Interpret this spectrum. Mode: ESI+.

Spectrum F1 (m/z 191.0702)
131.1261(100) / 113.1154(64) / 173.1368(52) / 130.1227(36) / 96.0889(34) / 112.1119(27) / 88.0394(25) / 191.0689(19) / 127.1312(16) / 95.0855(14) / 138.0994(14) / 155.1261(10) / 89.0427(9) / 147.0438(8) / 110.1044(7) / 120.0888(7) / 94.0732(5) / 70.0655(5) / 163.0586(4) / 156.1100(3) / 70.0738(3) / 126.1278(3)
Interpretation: Tentative composition C11H11O3+. This ion alone may not settle the call. Some main peaks are unassigned, so the spectrum may be mixed. tR 109 s.

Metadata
Source given for the study: environmental samples
Acquired on: Q Exactive
Sample: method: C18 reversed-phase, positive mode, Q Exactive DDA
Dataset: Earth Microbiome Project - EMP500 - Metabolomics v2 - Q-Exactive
Keywords: Earth Microbiome Project, Sequencing, Soil, Sediment, Animal, Water
Accession: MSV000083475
